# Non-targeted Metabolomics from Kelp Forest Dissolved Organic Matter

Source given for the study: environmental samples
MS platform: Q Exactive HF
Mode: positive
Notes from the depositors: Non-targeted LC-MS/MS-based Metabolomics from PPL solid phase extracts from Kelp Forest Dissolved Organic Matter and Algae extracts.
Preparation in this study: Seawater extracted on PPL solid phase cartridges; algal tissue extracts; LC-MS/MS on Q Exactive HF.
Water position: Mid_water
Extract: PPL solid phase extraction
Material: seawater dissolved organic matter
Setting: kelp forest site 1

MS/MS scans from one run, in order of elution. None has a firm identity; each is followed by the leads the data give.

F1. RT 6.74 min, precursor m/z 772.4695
dominant [above 60% of base peak]: [89.060 [C4H9O2+ (piece *CCOCCO)] / 121.065 [C8H9O+ (piece *CCOc1ccccc1)]]
major [25-60%]: [133.086 [C6H13O3+ (piece *CCOCCOCCO)] / 165.091 [C10H13O2+ (piece *CCOCCOc1ccccc1)]]
minor [5-25%]: [87.045 [C4H7O2+] / 91.055 [C7H7+] / 93.070 [C7H9+] / 147.081 [C10H11O+] / 209.117 [C12H17O3+ (piece *CCOCCOCCOc1ccccc1)]]
trace [below 5%]: [95.050 [C6H7O+ (piece *Oc1ccccc1)] / 103.055 [C8H7+] / 177.112 [C8H17O4+ (piece *CCOCCOCCOCCO)]]
Identity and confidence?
[M+NH4]+ of C36H66O16, probably OCCOCCOCCOCCOCCOCCOCCOCCOCCOCCOCCOCCOCCOCCOCCOc1ccccc1. Class: Phenol ethers. Estimated probability 0.72.
Possible structures for C36H66O16 [M+NH4]+ (probability): 72% OCCOCCOCCOCCOCCOCCOCCOCCOCCOCCOCCOCCOCCOCCOCCOc1ccccc1; 28% other

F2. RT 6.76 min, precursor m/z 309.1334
dominant [above 60% of base peak]: [189.091 [C12H13O2+]]
major [25-60%]: [119.086 [C9H11+] / 133.101 [C10H13+] / 143.086 [C11H11+] / 145.102 [C11H13+] / 147.081 [C10H11O+] / 157.101 [C12H13+] / 161.060 [C10H9O2+] / 161.096 [C11H13O+] / 171.116 [C13H15+] / 173.096 [C12H13O+] / 175.076 [C11H11O2+] / 175.112 [C12H15O+] / 193.086 [C11H13O3+] / 203.106 [C13H15O2+] / 217.086 [C13H13O3+ (loss of C3H8O3)] / 217.122 / 231.102 [C14H15O3+ (loss of C2H6O3)] / 231.138 [C15H19O2+ (loss of CH2O4)] / 249.111 / 277.107 / 277.143 / 309.132 [C16H21O6+ precursor]]
minor [5-25%]: [107.086 [C8H11+] / 189.127 [C13H17O+] / 203.071 [C12H11O3+] / 221.115 / 235.096]
What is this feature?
Likely formula C16H20O6 ([M+H]+, ion C16H21O6+). Estimated probability 0.83.

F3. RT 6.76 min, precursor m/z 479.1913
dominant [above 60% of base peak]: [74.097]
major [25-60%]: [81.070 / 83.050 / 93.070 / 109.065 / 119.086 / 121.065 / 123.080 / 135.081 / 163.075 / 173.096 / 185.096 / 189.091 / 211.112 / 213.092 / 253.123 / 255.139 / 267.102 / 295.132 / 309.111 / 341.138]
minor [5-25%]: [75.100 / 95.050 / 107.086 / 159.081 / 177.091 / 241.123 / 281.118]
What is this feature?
Fragments with one fitting formula: 159.081 C11H11O+, 135.081 C9H11O+, 123.080 C8H11O+, 121.065 C8H9O+, 119.086 C9H11+, 109.065 C7H9O+, 107.086 C8H11+, 95.050 C6H7O+, 93.070 C7H9+, 83.050 C5H7O+, 81.070 C6H9+, 74.097 C4H12N+. No formula scored well. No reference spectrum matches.

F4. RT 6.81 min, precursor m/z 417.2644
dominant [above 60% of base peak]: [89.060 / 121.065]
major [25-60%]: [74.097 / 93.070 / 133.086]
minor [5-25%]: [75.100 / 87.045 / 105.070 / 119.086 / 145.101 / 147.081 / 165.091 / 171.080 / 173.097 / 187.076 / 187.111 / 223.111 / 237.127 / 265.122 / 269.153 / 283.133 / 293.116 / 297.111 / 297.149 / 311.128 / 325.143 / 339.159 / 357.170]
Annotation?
Fragments with one fitting formula: 145.101 C11H13+, 121.065 C8H9O+, 119.086 C9H11+, 105.070 C8H9+, 93.070 C7H9+, 89.060 C4H9O2+, 87.045 C4H7O2+, 74.097 C4H12N+. Possible markers: 89.060 (polyethylene glycol unit). No formula scored well. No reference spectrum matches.

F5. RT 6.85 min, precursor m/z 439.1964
dominant [above 60% of base peak]: [89.060 [C4H9O2+] / 121.065 [C8H9O+]]
major [25-60%]: [93.070 [C7H9+] / 133.086 [C6H13O3+]]
minor [5-25%]: [73.029 [C3H5O2+] / 74.097 / 83.050 [C5H7O+] / 87.045 [C4H7O2+] / 91.055 [C7H7+] / 95.050 [C6H7O+] / 102.068 / 119.086 [C9H11+] / 135.080 [C9H11O+] / 147.080 [C10H11O+] / 159.081 [C11H11O+] / 165.091 [C10H13O2+] / 177.113 [C8H17O4+] / 213.091 [C14H13O2+] / 218.208 / 227.108 [C15H15O2+] / 241.084 / 241.122 [C16H17O2+] / 245.118 [C15H17O3+] / 255.102 / 255.138 [C17H19O2+] / 287.127 / 301.145 [C18H21O4+] / 439.202 [C22H31O9+ precursor]]
Annotation?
Tentative composition C22H31O9+. Estimated probability 0.74.

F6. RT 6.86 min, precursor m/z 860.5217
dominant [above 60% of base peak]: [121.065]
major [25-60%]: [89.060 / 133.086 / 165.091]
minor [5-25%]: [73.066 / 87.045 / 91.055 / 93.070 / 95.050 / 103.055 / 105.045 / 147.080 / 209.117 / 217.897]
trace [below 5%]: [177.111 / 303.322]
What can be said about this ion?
Fragments with one fitting formula: 147.080 C10H11O+, 133.086 C6H13O3+, 121.065 C8H9O+, 105.045 C6H5N2+, 103.055 C8H7+, 95.050 C6H7O+, 93.070 C7H9+, 91.055 C7H7+, 89.060 C4H9O2+, 87.045 C4H7O2+. Possible markers: 133.086 (polyethylene glycol unit), 89.060 (polyethylene glycol unit). No formula scored well. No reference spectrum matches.

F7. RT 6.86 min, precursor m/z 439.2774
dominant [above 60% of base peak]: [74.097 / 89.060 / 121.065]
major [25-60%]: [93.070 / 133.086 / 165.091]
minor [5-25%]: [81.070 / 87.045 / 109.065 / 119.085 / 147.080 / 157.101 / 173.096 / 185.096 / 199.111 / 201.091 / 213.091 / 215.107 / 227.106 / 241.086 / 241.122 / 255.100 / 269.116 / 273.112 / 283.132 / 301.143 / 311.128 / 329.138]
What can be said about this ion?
Fragments with one fitting formula: 147.080 C10H11O+, 133.086 C6H13O3+, 121.065 C8H9O+, 119.085 C9H11+, 109.065 C7H9O+, 93.070 C7H9+, 89.060 C4H9O2+, 87.045 C4H7O2+, 81.070 C6H9+, 74.097 C4H12N+. Possible markers: 133.086 (polyethylene glycol unit), 89.060 (polyethylene glycol unit). No formula scored well. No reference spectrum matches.

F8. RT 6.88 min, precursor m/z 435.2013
dominant [above 60% of base peak]: [74.097 / 297.149 [C19H21O3+]]
major [25-60%]: [69.034 [C4H5O+] / 107.086 [C8H11+] / 109.065 [C7H9O+] / 119.086 [C9H11+] / 135.081 [C9H11O+] / 147.081 [C10H11O+] / 173.097 [C12H13O+] / 185.097 [C13H13O+] / 199.112 [C14H15O+] / 201.091 [C13H13O2+] / 211.113 [C15H15O+] / 213.092 [C14H13O2+] / 213.128 [C15H17O+] / 215.107 [C14H15O2+] / 227.107 [C15H15O2+] / 239.107 [C16H15O2+] / 241.123 [C16H17O2+] / 253.122 [C17H17O2+] / 255.102 [C16H15O3+] / 269.117 / 279.101 / 279.138 / 283.133 [C18H19O3+] / 297.112 / 311.128 / 325.145 [C20H21O4+]]
Identity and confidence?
Tentative composition C23H31O8+. Estimated probability 0.54.

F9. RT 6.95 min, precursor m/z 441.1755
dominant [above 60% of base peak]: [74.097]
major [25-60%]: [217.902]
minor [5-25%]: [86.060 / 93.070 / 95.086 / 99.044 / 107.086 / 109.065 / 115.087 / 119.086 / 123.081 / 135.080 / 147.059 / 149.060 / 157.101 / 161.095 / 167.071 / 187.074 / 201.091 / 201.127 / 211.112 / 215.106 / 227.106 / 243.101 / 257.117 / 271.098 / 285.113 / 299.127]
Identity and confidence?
Fragments with one fitting formula: 167.071 C9H11O3+, 157.101 C12H13+, 135.080 C9H11O+, 123.081 C8H11O+, 119.086 C9H11+, 115.087 C5H11N2O+, 109.065 C7H9O+, 107.086 C8H11+, 99.044 C5H7O2+, 95.086 C7H11+, 93.070 C7H9+, 86.060 C4H8NO+, 74.097 C4H12N+. No formula scored well. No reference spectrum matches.

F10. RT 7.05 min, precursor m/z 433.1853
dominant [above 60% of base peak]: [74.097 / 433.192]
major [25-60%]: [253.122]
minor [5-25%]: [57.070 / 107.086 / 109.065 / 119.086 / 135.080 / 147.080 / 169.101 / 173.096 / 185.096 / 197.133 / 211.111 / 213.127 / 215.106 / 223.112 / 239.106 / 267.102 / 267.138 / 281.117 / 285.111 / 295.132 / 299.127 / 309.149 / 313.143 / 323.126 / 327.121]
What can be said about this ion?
Mass differences fit C6H12O6 to 253.122. Fragments with one fitting formula: 135.080 C9H11O+, 119.086 C9H11+, 109.065 C7H9O+, 107.086 C8H11+, 74.097 C4H12N+, 57.070 C4H9+. No formula scored well. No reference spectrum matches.

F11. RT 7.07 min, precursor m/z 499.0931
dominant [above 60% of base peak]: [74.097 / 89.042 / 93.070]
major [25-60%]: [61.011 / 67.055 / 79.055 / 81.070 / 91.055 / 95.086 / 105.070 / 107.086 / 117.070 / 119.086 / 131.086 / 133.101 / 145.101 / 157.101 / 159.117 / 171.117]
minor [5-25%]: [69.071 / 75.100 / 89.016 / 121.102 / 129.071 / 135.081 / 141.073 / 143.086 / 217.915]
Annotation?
Fragments with one fitting formula: 171.117 C13H15+, 145.101 C11H13+, 143.086 C11H11+, 135.081 C9H11O+, 133.101 C10H13+, 131.086 C10H11+, 121.102 C9H13+, 119.086 C9H11+, 117.070 C9H9+, 107.086 C8H11+, 105.070 C8H9+, 95.086 C7H11+, 93.070 C7H9+, 91.055 C7H7+, 81.070 C6H9+, 79.055 C6H7+, 74.097 C4H12N+, 69.071 C5H9+, 67.055 C5H7+. Possible markers: 91.055 (benzyl or tropylium). No formula scored well. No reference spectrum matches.

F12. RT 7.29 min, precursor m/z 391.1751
dominant [above 60% of base peak]: [391.178 [C21H27O7+ precursor]]
major [25-60%]: [74.097 / 143.085 [C11H11+] / 157.102 [C12H13+] / 197.096 [C14H13O+] / 201.091 [C13H13O2+] / 211.112 [C15H15O+] / 225.128 [C16H17O+] / 229.123 [C15H17O2+] / 239.107 [C16H15O2+] / 243.102 [C15H15O3+] / 243.136 / 253.122 [C17H17O2+] / 271.132 / 285.148 / 299.128 [C18H19O4+ (loss of C3H8O3)] / 313.144 [C19H21O4+ (loss of C2H6O3)] / 331.157]
minor [5-25%]: [159.081 [C11H11O+] / 183.117 [C14H15+] / 197.133 [C15H17+] / 199.112 [C14H15O+] / 225.091 [C15H13O2+] / 257.118 [C16H17O3+] / 267.102 / 267.138 / 285.112 / 359.147]
Which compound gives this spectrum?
Likely formula C21H26O7 ([M+H]+, ion C21H27O7+). Estimated probability 0.83.

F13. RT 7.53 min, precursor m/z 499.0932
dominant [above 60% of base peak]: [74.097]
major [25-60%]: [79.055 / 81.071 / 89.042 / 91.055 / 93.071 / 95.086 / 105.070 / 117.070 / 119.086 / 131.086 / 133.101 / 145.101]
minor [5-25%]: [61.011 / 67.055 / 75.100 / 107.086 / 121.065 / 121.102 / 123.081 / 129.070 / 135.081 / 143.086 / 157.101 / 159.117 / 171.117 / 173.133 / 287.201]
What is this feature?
Fragments with one fitting formula: 173.133 C13H17+, 171.117 C13H15+, 159.117 C12H15+, 157.101 C12H13+, 145.101 C11H13+, 143.086 C11H11+, 135.081 C9H11O+, 133.101 C10H13+, 131.086 C10H11+, 129.070 C10H9+, 123.081 C8H11O+, 121.102 C9H13+, 121.065 C8H9O+, 119.086 C9H11+, 117.070 C9H9+, 107.086 C8H11+, 105.070 C8H9+, 95.086 C7H11+, 93.071 C7H9+, 91.055 C7H7+, 81.071 C6H9+, 79.055 C6H7+, 74.097 C4H12N+, 67.055 C5H7+. Possible markers: 91.055 (benzyl or tropylium). No formula scored well. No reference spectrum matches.

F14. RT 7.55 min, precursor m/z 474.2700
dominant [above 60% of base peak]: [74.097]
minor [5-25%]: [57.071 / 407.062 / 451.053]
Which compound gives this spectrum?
Fragments with one fitting formula: 74.097 C4H12N+. Formula candidates: C23H40NO9+ 0.49. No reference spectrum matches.

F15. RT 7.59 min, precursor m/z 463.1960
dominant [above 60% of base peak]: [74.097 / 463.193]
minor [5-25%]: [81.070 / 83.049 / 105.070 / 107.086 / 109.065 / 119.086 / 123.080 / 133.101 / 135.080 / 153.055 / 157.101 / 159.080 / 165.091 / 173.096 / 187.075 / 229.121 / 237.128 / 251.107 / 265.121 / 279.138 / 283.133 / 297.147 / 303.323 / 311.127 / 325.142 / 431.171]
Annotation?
Mass differences fit CH4O to 431.171, C6H12O6 to 283.133. Fragments with one fitting formula: 153.055 C8H9O3+, 135.080 C9H11O+, 123.080 C8H11O+, 119.086 C9H11+, 109.065 C7H9O+, 107.086 C8H11+, 105.070 C8H9+, 83.049 C5H7O+, 81.070 C6H9+, 74.097 C4H12N+. No formula scored well. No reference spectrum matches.
